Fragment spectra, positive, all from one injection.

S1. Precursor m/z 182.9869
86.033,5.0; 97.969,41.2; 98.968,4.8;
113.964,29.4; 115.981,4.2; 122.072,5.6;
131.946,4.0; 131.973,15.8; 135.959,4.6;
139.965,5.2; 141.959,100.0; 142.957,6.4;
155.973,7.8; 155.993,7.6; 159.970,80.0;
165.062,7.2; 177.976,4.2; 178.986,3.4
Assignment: Reads as inorganic or metal-containing ion. (p = 0.80). tR 68 s.

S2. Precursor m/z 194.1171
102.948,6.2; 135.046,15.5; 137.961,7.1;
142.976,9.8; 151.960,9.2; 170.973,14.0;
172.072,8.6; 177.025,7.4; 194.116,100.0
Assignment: Best ion formula, uncertain: C11H16NO2+. tR 103 s.

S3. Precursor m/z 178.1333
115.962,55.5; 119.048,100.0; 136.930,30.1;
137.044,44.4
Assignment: Best ion formula, uncertain: C10H16N3+. tR 123 s.

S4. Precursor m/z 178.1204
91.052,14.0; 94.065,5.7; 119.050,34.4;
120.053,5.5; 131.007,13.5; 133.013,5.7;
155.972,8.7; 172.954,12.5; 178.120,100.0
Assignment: Best ion formula, uncertain: C9H17NNaO+. This scan alone may not settle the call. tR 144 s.

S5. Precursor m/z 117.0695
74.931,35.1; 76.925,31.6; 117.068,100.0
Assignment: Ion formula C9H9+; adduct and structure open. This scan alone may not settle the call. tR 221 s.

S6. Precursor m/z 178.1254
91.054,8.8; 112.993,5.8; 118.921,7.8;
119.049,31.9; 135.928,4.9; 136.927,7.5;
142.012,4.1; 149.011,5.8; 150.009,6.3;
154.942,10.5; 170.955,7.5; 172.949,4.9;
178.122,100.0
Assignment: Unassigned. tR 227 s.

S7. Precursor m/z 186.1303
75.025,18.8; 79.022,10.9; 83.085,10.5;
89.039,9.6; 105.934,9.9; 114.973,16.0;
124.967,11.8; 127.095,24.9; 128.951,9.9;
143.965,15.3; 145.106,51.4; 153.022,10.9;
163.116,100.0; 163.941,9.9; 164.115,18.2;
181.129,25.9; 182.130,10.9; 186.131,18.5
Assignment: Low-mass fragments fit 89.039 C7H5+, 83.085 C6H11+. tR 228 s.

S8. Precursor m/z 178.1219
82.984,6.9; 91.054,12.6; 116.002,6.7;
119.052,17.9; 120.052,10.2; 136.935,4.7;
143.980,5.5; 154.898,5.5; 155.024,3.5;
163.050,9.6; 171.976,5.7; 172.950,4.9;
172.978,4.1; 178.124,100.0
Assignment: Best ion formula, uncertain: C11H16NO+. tR 236 s.

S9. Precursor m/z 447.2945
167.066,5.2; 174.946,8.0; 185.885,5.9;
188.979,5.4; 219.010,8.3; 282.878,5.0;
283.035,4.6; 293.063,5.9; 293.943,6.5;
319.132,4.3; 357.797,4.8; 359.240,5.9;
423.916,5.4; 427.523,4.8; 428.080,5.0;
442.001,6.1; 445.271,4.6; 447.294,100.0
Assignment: Best ion formula, uncertain: C21H44NaO8+. Another ion of the same compound would help confirm this. tR 242 s.

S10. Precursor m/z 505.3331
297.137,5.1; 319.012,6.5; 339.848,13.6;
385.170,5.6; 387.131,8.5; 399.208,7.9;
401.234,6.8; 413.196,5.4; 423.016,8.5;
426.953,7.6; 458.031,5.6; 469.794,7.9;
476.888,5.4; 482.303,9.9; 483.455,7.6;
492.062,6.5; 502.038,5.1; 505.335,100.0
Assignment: Best ion formula, uncertain: C24H50NaO9+. Another ion of the same compound would help confirm this. tR 261 s.

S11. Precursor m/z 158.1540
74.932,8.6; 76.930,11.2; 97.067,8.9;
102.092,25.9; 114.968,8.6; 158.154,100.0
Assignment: C9H20NO+; most likely C9H19NO as [M+H]+. No structure assigned. tR 262 s.

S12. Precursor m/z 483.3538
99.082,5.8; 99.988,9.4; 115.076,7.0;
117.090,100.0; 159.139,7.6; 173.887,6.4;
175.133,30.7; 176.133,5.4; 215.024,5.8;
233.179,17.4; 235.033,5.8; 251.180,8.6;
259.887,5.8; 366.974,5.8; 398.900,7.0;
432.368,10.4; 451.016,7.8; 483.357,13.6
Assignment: [M+H]+ of C24H50O9, probably PPG (8), CC(O)COC(C)COC(C)COC(C)COC(C)COC(C)COC(C)COC(C)CO. Class: Organooxygen compounds. (p = 0.83). tR 264 s.
Structure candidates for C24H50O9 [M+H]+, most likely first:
  PPG (8), CC(O)COC(C)COC(C)COC(C)COC(C)COC(C)COC(C)COC(C)CO, p=83%
  CC(O)COC(C)COC(C)COC(C)COCC(C)OCC(C)OCC(C)OCC(C)O, p=3%
  other, p=14%
Assigned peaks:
  115.076 = C6H11O2+
  117.090 = C6H13O2+
  175.133 = C9H19O3+
  251.180 = C19H23+
  483.357 = C24H51O9+ precursor

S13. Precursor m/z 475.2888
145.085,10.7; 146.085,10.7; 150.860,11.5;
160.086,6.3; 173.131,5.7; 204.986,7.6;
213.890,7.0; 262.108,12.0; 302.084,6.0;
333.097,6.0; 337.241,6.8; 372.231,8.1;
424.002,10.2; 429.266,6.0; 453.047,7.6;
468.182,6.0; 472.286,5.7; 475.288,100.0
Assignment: Best ion formula, uncertain: C28H43O4S+. This scan alone may not settle the call. tR 280 s.

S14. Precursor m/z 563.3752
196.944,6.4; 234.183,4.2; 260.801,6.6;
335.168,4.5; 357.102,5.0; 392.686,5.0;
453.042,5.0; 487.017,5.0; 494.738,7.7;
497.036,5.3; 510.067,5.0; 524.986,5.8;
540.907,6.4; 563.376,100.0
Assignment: Best ion formula, uncertain: C27H56NaO10+. Another ion of the same compound would help confirm this. tR 280 s.

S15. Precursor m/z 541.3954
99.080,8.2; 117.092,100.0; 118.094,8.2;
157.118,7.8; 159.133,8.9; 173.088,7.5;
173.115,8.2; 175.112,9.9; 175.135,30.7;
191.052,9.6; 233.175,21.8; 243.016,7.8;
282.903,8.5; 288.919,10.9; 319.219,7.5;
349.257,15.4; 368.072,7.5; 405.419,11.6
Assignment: Ion formula C27H57O10+; adduct and structure open. tR 282 s.

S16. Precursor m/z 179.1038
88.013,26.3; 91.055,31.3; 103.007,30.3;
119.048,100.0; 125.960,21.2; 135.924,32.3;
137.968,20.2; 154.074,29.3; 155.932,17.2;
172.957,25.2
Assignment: Best ion formula, uncertain: C9H16NaO2+. tR 285 s.

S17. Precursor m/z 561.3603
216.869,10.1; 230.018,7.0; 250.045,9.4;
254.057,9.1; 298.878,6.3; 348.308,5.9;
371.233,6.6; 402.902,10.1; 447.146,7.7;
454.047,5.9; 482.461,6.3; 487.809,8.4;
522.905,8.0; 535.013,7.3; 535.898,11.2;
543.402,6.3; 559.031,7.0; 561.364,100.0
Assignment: Best ion formula, uncertain: C27H54NaO10+. Another ion of the same compound would help confirm this. tR 290 s.

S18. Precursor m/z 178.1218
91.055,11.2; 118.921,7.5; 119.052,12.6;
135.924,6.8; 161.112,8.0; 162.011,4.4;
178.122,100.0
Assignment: Ion formula C11H16NO+; adduct and structure open. This scan alone may not settle the call. tR 293 s.

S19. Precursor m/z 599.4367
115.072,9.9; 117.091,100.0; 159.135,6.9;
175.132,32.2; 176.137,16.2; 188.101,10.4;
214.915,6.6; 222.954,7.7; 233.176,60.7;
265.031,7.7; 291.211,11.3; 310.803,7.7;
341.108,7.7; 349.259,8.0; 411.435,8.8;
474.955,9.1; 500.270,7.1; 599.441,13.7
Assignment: Tentatively PPG (10), CC(O)COC(C)COC(C)COC(C)COC(C)COC(C)COC(C)COC(C)COC(C)COC(C)CO (C30H62O11, [M+H]+). Class: Organooxygen compounds. (p = 0.54). tR 300 s.
Structure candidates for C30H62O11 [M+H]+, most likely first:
  PPG (10), CC(O)COC(C)COC(C)COC(C)COC(C)COC(C)COC(C)COC(C)COC(C)COC(C)CO, p=54%
  CC(O)COC(C)COC(C)COC(C)COC(C)COCC(C)OCC(C)OCC(C)OCC(C)OCC(C)O, p=17%
  other, p=29%
Assigned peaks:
  117.091 = C6H13O2+
  175.132 = C9H19O3+
  233.176 = C12H25O4+
  291.211 = C22H27+
  349.259 = C18H37O6+
  599.441 = C30H63O11+ precursor

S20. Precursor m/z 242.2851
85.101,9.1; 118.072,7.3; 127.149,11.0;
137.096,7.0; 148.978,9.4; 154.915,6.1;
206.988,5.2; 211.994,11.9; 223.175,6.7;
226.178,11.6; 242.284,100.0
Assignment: Best ion formula, uncertain: C16H36N+. tR 301 s.

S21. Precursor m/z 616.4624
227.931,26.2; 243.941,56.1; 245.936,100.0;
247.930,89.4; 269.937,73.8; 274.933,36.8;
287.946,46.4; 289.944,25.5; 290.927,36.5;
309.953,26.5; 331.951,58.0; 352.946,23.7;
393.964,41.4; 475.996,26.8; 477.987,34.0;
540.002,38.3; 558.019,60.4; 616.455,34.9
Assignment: Best ion formula, uncertain: C30H66NO11+. This scan alone may not settle the call. Some main peaks are unassigned, so the spectrum may be mixed. tR 301 s.

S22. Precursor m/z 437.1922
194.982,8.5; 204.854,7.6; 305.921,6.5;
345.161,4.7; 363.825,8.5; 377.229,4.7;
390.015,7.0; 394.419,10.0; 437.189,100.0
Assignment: Best ion formula, uncertain: C24H30NaO6+. This scan alone may not settle the call. tR 312 s.

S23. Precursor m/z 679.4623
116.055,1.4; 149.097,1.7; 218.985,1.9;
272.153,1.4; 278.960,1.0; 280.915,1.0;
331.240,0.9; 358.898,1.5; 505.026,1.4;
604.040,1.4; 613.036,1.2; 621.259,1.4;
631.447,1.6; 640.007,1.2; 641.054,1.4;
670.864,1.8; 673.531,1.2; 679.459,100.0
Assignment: Best ion formula, uncertain: C33H68NaO12+. Another ion of the same compound would help confirm this. tR 316 s.

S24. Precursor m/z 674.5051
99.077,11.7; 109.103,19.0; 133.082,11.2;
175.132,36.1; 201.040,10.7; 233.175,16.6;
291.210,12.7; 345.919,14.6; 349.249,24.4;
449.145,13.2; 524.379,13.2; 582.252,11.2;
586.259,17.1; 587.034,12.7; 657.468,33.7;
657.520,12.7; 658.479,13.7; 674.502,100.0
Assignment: Ion formula C33H72NO12+; adduct and structure open. This scan alone may not settle the call. tR 317 s.

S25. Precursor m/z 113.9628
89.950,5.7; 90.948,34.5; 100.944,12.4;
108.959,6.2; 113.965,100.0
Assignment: Reads as iron adduct ion (FeC2H4NO+). This scan alone may not settle the call. (p = 0.91). tR 324 s.

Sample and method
Acquired on: maXis
Study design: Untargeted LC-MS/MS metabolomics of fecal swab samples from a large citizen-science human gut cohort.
Run type: blank
Study: AmericanGut3K dataset
Tags: Fecal
